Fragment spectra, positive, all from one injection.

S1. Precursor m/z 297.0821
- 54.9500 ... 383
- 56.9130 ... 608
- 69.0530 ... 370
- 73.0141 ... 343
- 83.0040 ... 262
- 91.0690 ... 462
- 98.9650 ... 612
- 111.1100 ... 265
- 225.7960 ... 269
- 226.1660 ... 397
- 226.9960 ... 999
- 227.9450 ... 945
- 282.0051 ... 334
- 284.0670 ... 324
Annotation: No confident match or formula. tR 98 s.

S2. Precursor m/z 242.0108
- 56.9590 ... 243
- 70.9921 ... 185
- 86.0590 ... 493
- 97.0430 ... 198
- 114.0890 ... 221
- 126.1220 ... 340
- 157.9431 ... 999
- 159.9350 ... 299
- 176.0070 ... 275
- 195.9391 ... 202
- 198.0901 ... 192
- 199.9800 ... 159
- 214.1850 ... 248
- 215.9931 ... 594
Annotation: Unassigned. tR 97 s.

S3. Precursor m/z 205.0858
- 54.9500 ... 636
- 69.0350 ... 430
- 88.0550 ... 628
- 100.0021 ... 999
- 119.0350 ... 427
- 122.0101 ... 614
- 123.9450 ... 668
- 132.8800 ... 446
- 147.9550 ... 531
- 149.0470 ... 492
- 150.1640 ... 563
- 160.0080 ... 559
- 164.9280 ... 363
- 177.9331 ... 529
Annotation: No confident match or formula. tR 97 s.

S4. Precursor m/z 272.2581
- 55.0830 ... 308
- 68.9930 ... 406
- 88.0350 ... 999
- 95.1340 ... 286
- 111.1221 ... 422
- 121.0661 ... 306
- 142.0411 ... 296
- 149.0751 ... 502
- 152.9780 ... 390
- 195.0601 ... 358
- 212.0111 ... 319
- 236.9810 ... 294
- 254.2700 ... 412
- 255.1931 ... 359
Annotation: Best ion formula, uncertain: C16H34NO2+. Much of the strong signal is not assigned to this ion. tR 98 s.

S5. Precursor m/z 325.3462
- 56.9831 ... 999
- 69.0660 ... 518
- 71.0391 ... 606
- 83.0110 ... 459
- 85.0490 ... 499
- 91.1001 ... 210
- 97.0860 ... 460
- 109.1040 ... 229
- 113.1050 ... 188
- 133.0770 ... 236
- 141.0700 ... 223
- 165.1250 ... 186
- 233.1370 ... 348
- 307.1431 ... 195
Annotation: Unknown. tR 97 s.

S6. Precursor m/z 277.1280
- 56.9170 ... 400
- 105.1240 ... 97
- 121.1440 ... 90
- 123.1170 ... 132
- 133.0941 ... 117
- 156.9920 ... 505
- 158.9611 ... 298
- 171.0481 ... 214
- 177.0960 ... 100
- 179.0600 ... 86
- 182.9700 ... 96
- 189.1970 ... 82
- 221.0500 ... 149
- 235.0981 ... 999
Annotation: No confident match or formula. tR 98 s.

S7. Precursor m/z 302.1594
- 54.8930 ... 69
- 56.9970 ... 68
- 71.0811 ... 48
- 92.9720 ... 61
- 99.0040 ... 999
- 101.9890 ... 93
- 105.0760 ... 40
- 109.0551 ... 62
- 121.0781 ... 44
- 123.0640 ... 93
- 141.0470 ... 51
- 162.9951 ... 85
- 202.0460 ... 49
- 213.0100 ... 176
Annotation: The ion is C14H24NO6+. A better scan would help confirm this. Much of the strong signal is not assigned to this ion. tR 98 s.

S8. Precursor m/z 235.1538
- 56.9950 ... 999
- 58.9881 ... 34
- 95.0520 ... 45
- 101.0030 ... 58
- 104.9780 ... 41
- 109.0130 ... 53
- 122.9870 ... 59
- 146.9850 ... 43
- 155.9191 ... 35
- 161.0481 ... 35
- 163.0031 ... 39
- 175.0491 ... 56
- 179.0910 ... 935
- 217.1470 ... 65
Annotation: Best ion formula, uncertain: C11H23O5+. tR 97 s.

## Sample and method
Sample origin: Homo sapiens
Acquired on: Orbitrap Eclipse
Method: MS/MS in quadrupole linear ion trap
Material: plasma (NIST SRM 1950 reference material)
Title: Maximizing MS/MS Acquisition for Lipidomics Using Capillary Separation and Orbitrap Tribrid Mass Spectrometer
Tags: lipidomics, nanoLC, tribrid instrument
